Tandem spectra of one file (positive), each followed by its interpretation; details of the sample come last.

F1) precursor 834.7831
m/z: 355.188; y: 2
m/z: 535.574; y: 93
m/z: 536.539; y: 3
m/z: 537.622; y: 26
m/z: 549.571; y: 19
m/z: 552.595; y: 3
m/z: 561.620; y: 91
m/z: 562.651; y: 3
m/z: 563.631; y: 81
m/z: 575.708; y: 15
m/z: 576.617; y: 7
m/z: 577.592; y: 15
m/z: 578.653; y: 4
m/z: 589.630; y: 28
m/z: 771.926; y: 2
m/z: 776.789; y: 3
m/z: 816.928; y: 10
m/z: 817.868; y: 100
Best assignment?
Best ion formula, uncertain: C53H104NO5+. A better scan would help confirm this. Retention 4272 s.

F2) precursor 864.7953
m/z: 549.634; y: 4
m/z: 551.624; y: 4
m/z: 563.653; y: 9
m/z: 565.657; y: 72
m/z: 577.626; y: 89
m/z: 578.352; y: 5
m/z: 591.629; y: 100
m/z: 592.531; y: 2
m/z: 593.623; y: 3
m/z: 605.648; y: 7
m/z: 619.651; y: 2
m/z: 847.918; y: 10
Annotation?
Composition C54H106NO6+; not identified further. Likely class: Glycerolipids. A better scan would help confirm this. Confidence 0.97. Retention 4255 s.
Assigned peaks: 577.626 C40H81O+

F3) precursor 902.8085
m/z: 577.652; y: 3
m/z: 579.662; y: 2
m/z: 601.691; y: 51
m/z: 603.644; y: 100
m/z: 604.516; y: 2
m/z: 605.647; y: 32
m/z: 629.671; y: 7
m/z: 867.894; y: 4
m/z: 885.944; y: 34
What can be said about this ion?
Best ion formula, uncertain: C57H108NO6+. A better scan would help confirm this. Retention 4259 s.

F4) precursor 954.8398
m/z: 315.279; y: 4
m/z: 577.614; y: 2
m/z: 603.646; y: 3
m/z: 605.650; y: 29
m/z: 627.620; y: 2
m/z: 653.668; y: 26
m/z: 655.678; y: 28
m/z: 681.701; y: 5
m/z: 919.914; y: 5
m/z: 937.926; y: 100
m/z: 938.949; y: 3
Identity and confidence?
Best ion formula, uncertain: C61H112NO6+. Much of the strong signal is not assigned to this ion. Retention 4272 s.

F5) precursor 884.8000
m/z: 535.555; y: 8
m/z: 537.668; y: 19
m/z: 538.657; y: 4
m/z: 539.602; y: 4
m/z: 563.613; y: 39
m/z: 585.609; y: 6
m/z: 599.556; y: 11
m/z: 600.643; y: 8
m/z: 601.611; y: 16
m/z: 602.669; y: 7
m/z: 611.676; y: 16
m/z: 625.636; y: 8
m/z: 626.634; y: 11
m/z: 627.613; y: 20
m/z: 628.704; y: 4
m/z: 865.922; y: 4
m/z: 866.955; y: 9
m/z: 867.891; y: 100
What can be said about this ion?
Best ion formula, uncertain: C57H106NO5+. A better scan would help confirm this. Retention 4261 s.

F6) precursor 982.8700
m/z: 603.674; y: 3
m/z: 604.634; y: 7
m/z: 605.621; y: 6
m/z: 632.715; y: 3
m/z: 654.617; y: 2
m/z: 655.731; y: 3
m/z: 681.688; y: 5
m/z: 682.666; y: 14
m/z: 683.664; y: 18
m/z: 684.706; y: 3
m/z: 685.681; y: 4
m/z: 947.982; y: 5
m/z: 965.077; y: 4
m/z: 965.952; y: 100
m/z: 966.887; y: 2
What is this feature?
Best ion formula, uncertain: C63H116NO6+. A better scan would help confirm this. Much of the strong signal is not assigned to this ion. Retention 4264 s.

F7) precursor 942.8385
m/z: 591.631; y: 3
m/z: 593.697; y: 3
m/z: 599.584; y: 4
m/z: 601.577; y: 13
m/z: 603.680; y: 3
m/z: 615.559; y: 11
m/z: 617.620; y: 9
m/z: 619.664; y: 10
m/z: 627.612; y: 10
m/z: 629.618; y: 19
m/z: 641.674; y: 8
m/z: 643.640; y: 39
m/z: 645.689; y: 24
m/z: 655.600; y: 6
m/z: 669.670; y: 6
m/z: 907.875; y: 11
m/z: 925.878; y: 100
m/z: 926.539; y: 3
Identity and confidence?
Best ion formula, uncertain: C60H112NO6+. Retention 4278 s.

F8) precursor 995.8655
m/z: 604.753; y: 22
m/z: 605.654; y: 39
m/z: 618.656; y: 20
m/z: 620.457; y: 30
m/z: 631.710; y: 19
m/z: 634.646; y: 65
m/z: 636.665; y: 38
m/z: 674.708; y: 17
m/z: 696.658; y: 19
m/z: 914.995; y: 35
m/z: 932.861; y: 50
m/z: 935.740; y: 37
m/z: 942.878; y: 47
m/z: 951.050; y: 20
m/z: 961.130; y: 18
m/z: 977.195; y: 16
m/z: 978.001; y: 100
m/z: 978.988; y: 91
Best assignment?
Best ion formula, uncertain: C63H115N2O6+. This ion alone may not settle the call. Retention 4273 s.

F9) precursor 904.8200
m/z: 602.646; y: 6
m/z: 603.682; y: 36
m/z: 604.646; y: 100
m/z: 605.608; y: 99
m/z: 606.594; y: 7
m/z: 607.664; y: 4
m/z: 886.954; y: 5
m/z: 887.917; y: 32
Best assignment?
Best ion formula, uncertain: C57H108NO6+. What was isolated is the M+2 isotope of that ion. Confidence 0.60. Retention 4244 s.

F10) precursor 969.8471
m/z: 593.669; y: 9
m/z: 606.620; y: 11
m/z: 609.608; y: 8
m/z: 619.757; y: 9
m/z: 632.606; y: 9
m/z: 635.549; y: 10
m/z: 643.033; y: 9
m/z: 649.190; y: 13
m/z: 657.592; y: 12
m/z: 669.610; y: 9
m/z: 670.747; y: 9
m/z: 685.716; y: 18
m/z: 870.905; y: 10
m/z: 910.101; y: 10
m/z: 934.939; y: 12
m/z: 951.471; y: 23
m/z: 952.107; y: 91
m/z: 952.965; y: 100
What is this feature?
Best ion formula, uncertain: C61H113N2O6+. This ion alone may not settle the call. Retention 4251 s.

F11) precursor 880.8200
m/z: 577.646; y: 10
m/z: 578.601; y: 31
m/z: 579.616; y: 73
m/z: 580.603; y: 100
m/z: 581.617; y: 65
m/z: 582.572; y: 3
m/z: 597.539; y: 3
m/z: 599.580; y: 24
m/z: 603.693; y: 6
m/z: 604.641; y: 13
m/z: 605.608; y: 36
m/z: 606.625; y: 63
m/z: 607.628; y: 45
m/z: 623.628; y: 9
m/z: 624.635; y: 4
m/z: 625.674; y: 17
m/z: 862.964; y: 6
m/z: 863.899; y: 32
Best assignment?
Best ion formula, uncertain: C55H108NO6+. What was isolated is the M+2 isotope of that ion. Confidence 0.66. Retention 4232 s.

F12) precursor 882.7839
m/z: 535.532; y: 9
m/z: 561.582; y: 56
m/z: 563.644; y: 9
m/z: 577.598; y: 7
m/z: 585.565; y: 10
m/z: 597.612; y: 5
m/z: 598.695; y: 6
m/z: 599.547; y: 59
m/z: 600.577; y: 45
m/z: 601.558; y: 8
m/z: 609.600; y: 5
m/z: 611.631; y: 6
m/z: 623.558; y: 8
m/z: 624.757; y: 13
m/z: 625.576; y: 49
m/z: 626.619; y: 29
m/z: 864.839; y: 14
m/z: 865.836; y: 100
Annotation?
Best ion formula, uncertain: C57H104NO5+. A better scan would help confirm this. Confidence 0.77. Retention 4227 s.
Assigned peaks: 563.644 C40H83+; 597.612 C39H81O3+; 611.631 C40H83O3+; 623.558 C39H75O5+; 626.619 C43H80NO+

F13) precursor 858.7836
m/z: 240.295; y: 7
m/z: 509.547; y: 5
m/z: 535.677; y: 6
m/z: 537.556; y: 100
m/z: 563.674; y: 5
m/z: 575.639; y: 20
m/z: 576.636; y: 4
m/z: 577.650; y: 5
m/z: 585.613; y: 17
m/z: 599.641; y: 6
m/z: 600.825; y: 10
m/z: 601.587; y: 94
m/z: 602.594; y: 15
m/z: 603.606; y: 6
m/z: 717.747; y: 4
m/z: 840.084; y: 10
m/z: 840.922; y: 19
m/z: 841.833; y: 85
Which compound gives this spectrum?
Best ion formula, uncertain: C55H104NO5+. Confidence 0.54. Retention 4263 s.
Assigned peaks: 537.556 C36H73O2+; 601.587 C41H77O2+; 603.606 C41H79O2+; 717.747 C49H97O2+ (C6H7NO3 lost)

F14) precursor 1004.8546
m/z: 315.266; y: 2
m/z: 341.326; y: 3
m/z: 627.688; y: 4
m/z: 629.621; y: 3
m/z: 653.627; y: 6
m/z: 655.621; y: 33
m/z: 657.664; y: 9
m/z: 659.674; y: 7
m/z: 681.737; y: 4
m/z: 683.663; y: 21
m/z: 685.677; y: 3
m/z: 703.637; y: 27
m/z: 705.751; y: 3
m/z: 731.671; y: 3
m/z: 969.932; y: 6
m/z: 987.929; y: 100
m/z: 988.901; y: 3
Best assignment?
Best ion formula, uncertain: C65H114NO6+. Much of the strong signal is not assigned to this ion. Retention 4258 s.

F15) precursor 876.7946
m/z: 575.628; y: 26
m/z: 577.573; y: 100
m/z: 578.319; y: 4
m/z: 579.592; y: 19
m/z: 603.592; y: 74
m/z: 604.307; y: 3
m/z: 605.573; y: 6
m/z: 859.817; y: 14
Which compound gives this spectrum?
Composition C55H106NO6+; not identified further. Likely class: Glycerolipids. A better scan would help confirm this. Confidence 0.98. Retention 4253 s.

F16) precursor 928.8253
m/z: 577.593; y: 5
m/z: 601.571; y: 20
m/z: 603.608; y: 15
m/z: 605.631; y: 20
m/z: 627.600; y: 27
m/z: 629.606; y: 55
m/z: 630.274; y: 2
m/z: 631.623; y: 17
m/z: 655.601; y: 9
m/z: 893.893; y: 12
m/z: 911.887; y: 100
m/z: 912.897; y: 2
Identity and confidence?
Best ion formula, uncertain: C59H110NO6+. Retention 4259 s.

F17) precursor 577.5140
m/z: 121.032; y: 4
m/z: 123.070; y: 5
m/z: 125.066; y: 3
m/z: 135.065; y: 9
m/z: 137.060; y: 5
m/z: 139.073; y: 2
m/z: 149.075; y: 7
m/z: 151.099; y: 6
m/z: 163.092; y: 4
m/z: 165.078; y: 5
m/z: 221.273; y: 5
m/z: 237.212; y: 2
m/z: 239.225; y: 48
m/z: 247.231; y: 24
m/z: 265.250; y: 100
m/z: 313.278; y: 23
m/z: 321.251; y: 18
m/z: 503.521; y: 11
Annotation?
Best ion formula, uncertain: C37H69O4+. Retention 4245 s.

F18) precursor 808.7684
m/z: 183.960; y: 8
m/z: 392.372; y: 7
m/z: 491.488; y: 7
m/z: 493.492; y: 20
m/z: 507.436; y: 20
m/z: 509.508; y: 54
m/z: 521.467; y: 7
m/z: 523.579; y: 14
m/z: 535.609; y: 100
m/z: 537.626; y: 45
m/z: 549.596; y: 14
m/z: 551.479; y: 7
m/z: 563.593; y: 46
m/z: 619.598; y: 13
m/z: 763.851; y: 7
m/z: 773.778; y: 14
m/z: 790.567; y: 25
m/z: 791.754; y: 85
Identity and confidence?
Best ion formula, uncertain: C51H102NO5+. Retention 4273 s.

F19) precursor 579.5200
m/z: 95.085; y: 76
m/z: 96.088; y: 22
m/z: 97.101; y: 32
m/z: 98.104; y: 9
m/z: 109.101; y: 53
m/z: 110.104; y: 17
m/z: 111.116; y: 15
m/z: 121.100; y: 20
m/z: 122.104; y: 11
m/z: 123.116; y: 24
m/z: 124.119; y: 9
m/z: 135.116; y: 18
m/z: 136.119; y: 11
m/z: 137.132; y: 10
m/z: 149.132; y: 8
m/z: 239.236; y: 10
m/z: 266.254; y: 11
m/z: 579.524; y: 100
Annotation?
Low-mass fragments fit 149.132 C11H17+, 137.132 C10H17+, 135.116 C10H15+, 123.116 C9H15+, 121.100 C9H13+, 111.116 C8H15+, 109.101 C8H13+, 97.101 C7H13+, 95.085 C7H11+. Formula: undetermined. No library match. Retention 4242 s.

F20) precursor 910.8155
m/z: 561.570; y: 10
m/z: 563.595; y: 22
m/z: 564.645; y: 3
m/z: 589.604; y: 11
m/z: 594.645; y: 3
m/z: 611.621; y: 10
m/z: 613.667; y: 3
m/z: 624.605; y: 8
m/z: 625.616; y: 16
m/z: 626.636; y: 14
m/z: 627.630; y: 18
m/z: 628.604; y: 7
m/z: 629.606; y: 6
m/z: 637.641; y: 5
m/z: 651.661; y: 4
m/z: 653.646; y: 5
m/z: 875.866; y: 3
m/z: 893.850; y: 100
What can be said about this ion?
Best ion formula, uncertain: C59H108NO5+. A better scan would help confirm this. Retention 4263 s.

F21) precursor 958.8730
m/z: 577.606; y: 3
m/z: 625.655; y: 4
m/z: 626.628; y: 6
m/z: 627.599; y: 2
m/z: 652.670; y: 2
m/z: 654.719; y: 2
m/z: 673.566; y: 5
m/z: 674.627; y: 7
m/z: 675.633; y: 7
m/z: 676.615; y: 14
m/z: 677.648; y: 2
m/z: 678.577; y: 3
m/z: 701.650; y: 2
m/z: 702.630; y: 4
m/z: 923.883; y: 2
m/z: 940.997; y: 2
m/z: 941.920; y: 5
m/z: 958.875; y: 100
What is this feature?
Best ion formula, uncertain: C61H116NO6+. Retention 4232 s.

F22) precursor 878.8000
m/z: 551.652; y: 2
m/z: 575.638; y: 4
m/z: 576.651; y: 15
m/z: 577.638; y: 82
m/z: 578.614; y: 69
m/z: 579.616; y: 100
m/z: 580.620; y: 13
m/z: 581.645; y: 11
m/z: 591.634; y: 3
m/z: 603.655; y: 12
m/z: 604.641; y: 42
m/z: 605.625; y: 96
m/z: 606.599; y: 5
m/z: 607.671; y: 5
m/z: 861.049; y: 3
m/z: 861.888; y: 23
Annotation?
Composition C55H106NO6+; not identified further. What was isolated is the M+2 isotope of that ion. Retention 4270 s.

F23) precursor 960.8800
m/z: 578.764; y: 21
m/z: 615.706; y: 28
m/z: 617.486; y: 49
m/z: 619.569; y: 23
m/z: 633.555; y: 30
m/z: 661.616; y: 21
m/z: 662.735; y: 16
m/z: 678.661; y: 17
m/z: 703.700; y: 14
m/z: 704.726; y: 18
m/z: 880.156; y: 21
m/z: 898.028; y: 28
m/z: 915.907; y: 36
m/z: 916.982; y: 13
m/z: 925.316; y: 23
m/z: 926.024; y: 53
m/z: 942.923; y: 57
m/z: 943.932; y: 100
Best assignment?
Best ion formula, uncertain: C61H116NO6+. What was isolated is the M+2 isotope of that ion. Retention 4241 s.

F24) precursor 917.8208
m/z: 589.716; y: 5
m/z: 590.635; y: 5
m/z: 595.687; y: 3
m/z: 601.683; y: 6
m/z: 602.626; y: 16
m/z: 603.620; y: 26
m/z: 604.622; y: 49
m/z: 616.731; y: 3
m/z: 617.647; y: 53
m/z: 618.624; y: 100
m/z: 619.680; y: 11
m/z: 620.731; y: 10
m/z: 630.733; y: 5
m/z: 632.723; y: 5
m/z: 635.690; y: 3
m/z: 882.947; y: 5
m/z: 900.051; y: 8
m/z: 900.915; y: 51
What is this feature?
Composition C57H109N2O6+; not identified further. This ion alone may not settle the call. Retention 4256 s.

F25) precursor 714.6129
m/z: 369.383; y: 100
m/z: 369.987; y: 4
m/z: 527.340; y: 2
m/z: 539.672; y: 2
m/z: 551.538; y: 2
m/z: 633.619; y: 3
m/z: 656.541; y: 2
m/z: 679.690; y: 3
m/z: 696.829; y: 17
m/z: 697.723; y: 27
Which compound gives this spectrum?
Best ion formula, uncertain: C49H80NO2+. A better scan would help confirm this. Much of the strong signal is not assigned to this ion. Retention 4254 s.

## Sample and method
Species: Mus musculus
Acquired on: LTQ Orbitrap Velos
Preparation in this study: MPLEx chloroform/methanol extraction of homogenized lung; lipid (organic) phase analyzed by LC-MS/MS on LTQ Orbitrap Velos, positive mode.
This injection: method: lipidomics LC-MS/MS positive mode, LTQ Orbitrap Velos; material: lung; time: 7 days
Project: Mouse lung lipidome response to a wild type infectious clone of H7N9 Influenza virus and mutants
